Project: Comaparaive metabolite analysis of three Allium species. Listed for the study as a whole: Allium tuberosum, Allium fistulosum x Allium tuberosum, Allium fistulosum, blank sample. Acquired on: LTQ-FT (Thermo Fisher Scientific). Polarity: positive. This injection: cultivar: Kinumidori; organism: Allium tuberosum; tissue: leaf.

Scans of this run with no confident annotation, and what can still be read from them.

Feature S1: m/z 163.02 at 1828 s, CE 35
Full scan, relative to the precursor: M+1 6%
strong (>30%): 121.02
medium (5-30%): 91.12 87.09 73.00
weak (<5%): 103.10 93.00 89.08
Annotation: Likely inorganic or metal-containing ion. A better scan would help confirm this. (p = 0.78)

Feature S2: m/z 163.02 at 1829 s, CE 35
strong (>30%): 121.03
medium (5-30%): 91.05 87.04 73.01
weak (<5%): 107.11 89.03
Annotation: Likely inorganic or metal-containing ion. A better scan would help confirm this. (p = 0.78)

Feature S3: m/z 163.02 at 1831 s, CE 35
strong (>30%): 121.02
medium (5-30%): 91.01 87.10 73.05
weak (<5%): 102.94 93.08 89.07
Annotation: Likely inorganic or metal-containing ion. A better scan would help confirm this. (p = 0.78)

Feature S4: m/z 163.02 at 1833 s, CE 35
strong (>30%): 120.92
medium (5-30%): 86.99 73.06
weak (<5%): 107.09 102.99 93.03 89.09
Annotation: Likely inorganic or metal-containing ion. A better scan would help confirm this. (p = 0.78)

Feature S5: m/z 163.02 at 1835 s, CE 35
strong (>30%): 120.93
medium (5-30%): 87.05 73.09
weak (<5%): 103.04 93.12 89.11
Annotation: Likely inorganic or metal-containing ion. A better scan would help confirm this. (p = 0.77)

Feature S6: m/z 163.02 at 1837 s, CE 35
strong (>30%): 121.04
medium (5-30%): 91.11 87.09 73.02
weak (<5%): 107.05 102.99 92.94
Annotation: Likely inorganic or metal-containing ion. A better scan would help confirm this. (p = 0.77)

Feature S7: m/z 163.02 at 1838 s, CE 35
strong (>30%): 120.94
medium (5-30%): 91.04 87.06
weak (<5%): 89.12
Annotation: Likely inorganic or metal-containing ion. A better scan would help confirm this. (p = 0.78)

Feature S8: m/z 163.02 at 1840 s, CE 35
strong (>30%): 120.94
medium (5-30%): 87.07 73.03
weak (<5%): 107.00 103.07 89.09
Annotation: Likely inorganic or metal-containing ion. A better scan would help confirm this. (p = 0.76)
